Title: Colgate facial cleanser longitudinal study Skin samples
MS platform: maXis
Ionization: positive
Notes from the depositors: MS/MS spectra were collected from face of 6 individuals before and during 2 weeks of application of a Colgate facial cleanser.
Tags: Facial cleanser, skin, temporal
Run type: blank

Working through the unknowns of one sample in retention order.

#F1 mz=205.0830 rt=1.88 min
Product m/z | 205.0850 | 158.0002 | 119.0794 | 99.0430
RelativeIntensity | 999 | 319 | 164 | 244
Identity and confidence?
Ion formula probably C10H14NaO3+.

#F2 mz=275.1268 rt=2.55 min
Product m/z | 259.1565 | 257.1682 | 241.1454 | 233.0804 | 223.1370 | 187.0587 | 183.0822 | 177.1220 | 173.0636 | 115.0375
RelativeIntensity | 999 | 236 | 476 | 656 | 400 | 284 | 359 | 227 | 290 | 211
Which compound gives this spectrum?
Ion formula probably C16H19O4+. Some main peaks are unassigned, so the spectrum may be mixed.

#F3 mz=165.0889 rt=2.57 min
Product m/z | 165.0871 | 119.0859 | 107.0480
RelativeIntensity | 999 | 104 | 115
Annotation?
Ion formula probably C8H14NaO2+. Another ion of the same compound would help confirm this.

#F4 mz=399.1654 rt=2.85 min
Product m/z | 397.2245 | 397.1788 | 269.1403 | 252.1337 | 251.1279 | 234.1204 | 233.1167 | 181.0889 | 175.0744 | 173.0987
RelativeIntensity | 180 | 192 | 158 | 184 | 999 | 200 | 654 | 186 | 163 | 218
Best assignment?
Ranked ion formulas (unconfirmed): C18H28N2O6P+ (score 0.27, explains 84%).

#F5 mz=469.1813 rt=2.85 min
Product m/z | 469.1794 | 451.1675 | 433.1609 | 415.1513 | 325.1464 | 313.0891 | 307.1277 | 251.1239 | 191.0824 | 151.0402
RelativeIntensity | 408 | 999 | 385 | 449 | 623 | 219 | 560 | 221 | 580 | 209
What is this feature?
Ranked ion formulas (unconfirmed): C21H29N2O10+ (score 0.45, explains 88%). Neutral losses: 2 H2O to 433.1609, 3 H2O to 415.1513, C6H10O5 to 307.1277.

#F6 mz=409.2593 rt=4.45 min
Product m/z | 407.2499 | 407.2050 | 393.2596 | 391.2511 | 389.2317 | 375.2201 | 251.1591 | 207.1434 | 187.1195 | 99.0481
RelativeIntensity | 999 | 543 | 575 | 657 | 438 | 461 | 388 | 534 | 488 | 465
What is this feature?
Ion formula probably C23H37O6+. This scan alone may not settle the call. Some main peaks are unassigned, so the spectrum may be mixed.

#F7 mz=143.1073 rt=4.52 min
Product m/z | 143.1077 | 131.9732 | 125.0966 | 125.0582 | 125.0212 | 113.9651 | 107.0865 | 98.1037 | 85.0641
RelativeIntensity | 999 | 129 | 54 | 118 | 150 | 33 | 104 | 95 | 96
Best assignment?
Ion formula probably C8H15O2+. This scan alone may not settle the call.

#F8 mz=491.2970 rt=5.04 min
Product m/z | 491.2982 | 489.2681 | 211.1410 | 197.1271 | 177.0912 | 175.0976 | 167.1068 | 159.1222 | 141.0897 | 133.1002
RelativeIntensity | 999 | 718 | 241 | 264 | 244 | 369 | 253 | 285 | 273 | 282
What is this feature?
Unknown.

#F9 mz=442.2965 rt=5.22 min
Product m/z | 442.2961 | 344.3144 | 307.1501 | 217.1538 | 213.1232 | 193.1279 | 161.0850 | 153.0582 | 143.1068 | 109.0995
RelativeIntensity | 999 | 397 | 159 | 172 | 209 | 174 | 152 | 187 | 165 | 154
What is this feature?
Unknown.

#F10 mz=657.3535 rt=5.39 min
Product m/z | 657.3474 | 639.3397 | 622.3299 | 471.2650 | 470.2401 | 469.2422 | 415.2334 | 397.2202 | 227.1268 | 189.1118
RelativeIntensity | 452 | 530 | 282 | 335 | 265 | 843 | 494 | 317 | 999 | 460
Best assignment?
Neutral losses: H2O to 639.3397.

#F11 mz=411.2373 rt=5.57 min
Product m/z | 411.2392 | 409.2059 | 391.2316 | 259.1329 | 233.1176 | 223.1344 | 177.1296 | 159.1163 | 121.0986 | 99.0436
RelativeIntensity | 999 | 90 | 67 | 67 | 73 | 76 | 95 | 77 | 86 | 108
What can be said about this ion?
Neutral losses: HF to 391.2316. By mass alone: 159.1163 C12H15+.

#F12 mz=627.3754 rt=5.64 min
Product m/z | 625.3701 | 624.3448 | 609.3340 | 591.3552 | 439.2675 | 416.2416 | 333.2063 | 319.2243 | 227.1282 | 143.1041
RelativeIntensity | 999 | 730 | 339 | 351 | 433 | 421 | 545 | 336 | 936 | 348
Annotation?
Neutral losses: 2 H2O to 591.3552.

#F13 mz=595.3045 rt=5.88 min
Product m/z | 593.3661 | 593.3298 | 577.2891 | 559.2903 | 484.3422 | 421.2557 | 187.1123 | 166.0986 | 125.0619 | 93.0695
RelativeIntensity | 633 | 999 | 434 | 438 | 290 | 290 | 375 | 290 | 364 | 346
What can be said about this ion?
By mass alone: 93.0695 C7H9+.

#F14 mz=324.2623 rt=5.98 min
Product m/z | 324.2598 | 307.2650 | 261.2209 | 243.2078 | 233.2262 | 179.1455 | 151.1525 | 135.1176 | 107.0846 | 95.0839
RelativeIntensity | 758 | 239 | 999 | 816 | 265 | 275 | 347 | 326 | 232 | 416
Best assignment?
No annotation.

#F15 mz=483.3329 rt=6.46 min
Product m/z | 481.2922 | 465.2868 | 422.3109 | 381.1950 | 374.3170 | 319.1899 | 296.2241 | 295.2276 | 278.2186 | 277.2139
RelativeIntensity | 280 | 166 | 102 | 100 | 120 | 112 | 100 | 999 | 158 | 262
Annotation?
No confident match or formula.

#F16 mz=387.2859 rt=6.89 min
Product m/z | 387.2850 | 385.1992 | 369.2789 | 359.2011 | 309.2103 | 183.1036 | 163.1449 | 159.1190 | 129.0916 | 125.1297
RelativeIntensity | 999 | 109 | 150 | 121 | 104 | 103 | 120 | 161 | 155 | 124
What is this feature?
By mass alone: 129.0916 C7H13O2+.

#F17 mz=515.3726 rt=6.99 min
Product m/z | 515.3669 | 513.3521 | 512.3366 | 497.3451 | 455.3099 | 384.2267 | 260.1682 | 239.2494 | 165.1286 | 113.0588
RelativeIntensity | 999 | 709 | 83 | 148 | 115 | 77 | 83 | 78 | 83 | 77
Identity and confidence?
No confident match or formula.

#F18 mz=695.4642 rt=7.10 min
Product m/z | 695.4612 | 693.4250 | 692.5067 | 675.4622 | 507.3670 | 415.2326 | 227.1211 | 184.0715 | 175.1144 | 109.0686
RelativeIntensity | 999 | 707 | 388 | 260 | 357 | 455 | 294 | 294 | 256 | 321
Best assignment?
Neutral losses: HF to 675.4622.

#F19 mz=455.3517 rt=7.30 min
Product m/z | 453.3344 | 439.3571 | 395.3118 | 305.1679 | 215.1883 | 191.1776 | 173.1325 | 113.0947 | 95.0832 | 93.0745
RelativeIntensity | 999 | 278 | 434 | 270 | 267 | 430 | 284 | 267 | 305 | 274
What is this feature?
By mass alone: 173.1325 C13H17+.

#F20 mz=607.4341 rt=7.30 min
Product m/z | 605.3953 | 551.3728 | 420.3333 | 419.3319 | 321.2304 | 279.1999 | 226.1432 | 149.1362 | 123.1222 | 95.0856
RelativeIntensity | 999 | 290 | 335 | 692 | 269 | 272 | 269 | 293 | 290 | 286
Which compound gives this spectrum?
Neutral losses: C4H8 to 551.3728. By mass alone: 95.0856 C7H11+.

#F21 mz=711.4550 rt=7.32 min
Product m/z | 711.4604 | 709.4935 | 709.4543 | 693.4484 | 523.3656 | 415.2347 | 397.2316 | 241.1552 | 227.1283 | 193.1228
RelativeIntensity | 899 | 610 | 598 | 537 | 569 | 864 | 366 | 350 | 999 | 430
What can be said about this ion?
Neutral losses: H2O to 693.4484.

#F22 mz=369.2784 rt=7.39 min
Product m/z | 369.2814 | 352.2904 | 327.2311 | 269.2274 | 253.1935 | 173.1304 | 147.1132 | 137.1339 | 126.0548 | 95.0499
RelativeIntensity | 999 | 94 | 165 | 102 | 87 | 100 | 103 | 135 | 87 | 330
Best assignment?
Ion formula probably C25H37O2+.

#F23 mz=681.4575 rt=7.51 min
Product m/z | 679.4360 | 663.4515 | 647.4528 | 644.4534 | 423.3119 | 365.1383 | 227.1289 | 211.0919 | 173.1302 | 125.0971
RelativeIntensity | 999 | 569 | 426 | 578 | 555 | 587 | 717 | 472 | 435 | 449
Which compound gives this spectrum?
Ion formula probably C38H65O10+.

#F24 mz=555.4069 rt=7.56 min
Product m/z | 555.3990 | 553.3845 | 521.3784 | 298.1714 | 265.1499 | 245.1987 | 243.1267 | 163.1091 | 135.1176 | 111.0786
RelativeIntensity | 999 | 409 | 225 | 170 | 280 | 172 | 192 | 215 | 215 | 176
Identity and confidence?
By mass alone: 135.1176 C10H15+.

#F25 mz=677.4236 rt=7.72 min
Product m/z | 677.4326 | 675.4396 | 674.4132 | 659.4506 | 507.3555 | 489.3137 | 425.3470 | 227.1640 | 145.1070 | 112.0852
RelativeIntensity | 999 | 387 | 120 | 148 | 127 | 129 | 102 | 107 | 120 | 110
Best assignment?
By mass alone: 145.1070 C5H13N4O+.

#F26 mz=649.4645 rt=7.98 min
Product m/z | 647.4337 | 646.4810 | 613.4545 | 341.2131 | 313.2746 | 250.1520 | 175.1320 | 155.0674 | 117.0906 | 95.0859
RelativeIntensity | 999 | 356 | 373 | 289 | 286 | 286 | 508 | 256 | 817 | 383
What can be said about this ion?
By mass alone: 95.0859 C7H11+.

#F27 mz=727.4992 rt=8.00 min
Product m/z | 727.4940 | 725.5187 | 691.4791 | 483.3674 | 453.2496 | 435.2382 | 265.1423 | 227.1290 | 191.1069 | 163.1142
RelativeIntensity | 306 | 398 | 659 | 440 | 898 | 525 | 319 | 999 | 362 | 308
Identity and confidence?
Neutral losses: 2 H2O to 691.4791.

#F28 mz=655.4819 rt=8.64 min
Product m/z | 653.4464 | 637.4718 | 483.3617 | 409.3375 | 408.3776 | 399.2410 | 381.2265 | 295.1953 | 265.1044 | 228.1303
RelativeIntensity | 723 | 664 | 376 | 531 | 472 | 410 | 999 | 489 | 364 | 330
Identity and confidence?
Neutral losses: H2O to 637.4718.

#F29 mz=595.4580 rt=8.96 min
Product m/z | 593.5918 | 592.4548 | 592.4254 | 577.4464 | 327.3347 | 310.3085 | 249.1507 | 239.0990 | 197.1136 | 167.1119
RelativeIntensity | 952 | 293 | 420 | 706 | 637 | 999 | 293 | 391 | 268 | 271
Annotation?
Neutral losses: H2O to 577.4464.

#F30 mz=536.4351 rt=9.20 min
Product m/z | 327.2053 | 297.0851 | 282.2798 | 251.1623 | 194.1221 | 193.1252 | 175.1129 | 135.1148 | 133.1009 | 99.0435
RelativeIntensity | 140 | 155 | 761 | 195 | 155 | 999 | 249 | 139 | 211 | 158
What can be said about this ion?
By mass alone: 133.1009 C10H13+.

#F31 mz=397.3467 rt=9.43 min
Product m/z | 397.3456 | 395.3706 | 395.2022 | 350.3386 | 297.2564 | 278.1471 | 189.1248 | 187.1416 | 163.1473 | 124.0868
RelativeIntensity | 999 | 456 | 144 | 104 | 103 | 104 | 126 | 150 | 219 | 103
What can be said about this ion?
Not annotated.
